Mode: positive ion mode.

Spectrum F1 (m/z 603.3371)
125.097(77) <C8H13O+>
171.101(54) <C9H15O3+>
227.127(528) <C12H19O4+>
228.130(61)
365.136(69)
397.221(445) <C21H33O7+>
398.223(125)
415.232(999) <C21H35O8+>
416.235(264)
549.304(82) <C30H45O9+ loss of 3 H2O>
567.314(370) <C30H47O10+ loss of 2 H2O>
568.318(108)
585.327(430) <C30H49O11+ loss of H2O>
586.329(118)
ID: Ion formula probably C30H51O12+. It comes off at 5.2 min.

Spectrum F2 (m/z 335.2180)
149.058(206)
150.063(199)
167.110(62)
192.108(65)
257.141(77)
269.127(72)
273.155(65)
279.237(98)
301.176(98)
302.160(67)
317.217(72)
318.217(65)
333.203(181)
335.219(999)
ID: Ion formula probably C20H31O4+. This scan alone may not settle the call. It comes off at 5.2 min.

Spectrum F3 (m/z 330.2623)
105.033(379) <C7H5O+>
139.111(115) <C9H15O+>
149.059(999) <C9H9O2+>
149.130(67) <C11H17+>
150.063(84)
165.128(57) <C11H17O+>
173.119(90)
231.208(77) <C17H27+ loss of CH9NO4>
268.259(71)
277.215(172) <C18H29O2+ loss of 2 H2O + NH3>
278.219(71)
279.232(86)
295.225(159) <C18H31O3+ loss of H2O + NH3>
313.236(77) <C18H33O4+ loss of NH3>
ID: Ion formula probably C18H36NO4+. It comes off at 5.2 min.

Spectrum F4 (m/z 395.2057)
105.032(355) <C7H5O+>
123.043(53) <C7H7O2+>
129.054(93) <C6H9O3+>
177.090(999) <C11H13O2+>
178.092(157)
196.105(31)
201.113(109) <C10H17O4+>
273.167(140) <C14H25O5+>
274.174(38)
377.193(106) <C21H29O6+ loss of H2O>
ID: Ion formula probably C21H31O7+. It comes off at 5.3 min.

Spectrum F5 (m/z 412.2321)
105.033(218) <C7H5O+>
123.044(38)
177.090(999) <C11H13O2+>
178.093(106)
195.102(42) <C11H15O3+>
201.110(72) <C10H17O4+>
273.169(144) <C14H25O5+>
377.196(66) <C21H29O6+ loss of H2O + NH3>
ID: Ion C21H34NO7+, likely [M+NH4]+ of C21H30O7; structure open. It comes off at 5.3 min.

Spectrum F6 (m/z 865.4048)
101.060(26) <C5H9O2+>
111.044(80) <C6H7O2+>
112.047(26)
127.072(46)
137.059(27) <C8H9O2+>
155.069(334) <C8H11O3+>
156.069(25)
157.081(25)
173.080(133) <C8H13O4+>
199.092(26)
217.107(76) <C10H17O5+>
221.083(24)
821.388(34)
865.405(999) <C40H65O20+ precursor>
ID: Ion formula probably C40H65O20+. This ion alone may not settle the call. It comes off at 5.3 min.

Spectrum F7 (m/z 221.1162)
105.033(999) <C7H5O+>
106.036(165)
115.055(98) <C9H7+>
117.066(90)
133.105(82)
134.981(98)
135.076(82)
135.117(98) <C10H15+ loss of C3H2O3>
162.970(94)
163.074(619) <C10H11O2+ loss of C3H6O>
176.102(90)
181.086(86) <C10H13O3+ loss of C3H4>
198.090(121)
209.084(102)
ID: Composition C13H17O3+; not identified further. This scan alone may not settle the call. It comes off at 5.3 min.

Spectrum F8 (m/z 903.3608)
149.102(108)
205.121(112) <C13H17O2+>
247.137(104)
297.115(104) <C11H21O9+>
345.202(101)
353.193(101) <C19H29O6+>
363.232(104)
509.309(108) <C28H45O8+>
541.298(108) <C28H45O10+>
563.345(112)
584.352(116)
640.399(97)
714.297(104)
903.362(999) <C40H64KO20+ precursor>
ID: Ion C40H64KO20+, likely [M+K]+ of C40H64O20; structure open. This ion alone may not settle the call. It comes off at 5.3 min.

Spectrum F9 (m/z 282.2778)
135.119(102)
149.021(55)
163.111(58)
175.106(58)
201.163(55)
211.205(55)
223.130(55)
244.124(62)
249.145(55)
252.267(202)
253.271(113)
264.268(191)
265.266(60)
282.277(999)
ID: Ion formula probably C18H36NO+. It comes off at 5.3 min.

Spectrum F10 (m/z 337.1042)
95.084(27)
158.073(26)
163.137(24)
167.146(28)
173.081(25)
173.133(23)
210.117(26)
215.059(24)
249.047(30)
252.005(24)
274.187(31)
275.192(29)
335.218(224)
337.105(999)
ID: Ion formula probably C18H18NaO5+. This ion alone may not settle the call. It comes off at 5.3 min.

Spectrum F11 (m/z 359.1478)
105.033(596) <C7H5O+>
106.037(65)
149.059(442) <C9H9O2+>
150.061(39)
155.109(41)
163.075(999) <C10H11O2+>
164.077(169)
197.022(32)
202.139(31)
325.235(39)
343.264(47)
ID: Ion C20H23O6+, likely [M+H]+ of C20H22O6; structure open. Likely class: Benzene and substituted derivatives. It comes off at 5.4 min.

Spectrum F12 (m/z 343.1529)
105.033(503) <C7H5O+>
106.036(58)
149.062(65)
155.105(44) <C9H15O2+>
163.074(999) <C10H11O2+>
164.076(108)
195.100(45) <C11H15O3+>
207.070(44)
258.101(40)
273.177(60)
283.174(40)
298.127(40)
309.226(47)
310.238(42)
ID: [M+H]+ of C20H22O5; a weak lead is Di(propylene glycol) dibenzoate, CC(COCC(C)OC(=O)c1ccccc1)OC(=O)c1ccccc1 or something close to it. It comes off at 5.4 min.
Possible structures for C20H22O5 [M+H]+ (probability): Di(propylene glycol) dibenzoate, CC(COCC(C)OC(=O)c1ccccc1)OC(=O)c1ccccc1, p=43%; 2-(2-benzoyloxypropoxy)propyl benzoate, CC(COC(=O)c1ccccc1)OCC(C)OC(=O)c1ccccc1, p=18%; 3-(3-benzoyloxypropoxy)propyl benzoate, O=C(OCCCOCCCOC(=O)c1ccccc1)c1ccccc1, p=9%; something else, p=30%

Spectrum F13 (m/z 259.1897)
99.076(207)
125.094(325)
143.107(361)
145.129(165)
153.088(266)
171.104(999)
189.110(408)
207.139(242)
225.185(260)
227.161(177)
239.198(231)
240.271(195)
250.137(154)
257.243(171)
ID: Ion formula probably C14H27O4+. This scan alone may not settle the call. It comes off at 5.4 min.

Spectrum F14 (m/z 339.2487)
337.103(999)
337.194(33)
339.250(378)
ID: Ion formula probably C18H36NaO4+. This scan alone may not settle the call. Some main peaks are unassigned, so the spectrum may be mixed. It comes off at 5.4 min.

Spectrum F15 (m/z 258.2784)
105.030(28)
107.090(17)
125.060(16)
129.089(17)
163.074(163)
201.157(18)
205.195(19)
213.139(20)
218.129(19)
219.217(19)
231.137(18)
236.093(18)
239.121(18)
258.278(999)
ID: Ion formula probably C16H36NO+. This scan alone may not settle the call. It comes off at 5.5 min.

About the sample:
Organism: Homo sapiens
Acquired on: maXis
Study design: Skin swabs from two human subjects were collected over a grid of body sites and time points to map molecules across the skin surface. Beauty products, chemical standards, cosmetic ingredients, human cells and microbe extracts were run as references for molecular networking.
Run details: material: skin swab
Project: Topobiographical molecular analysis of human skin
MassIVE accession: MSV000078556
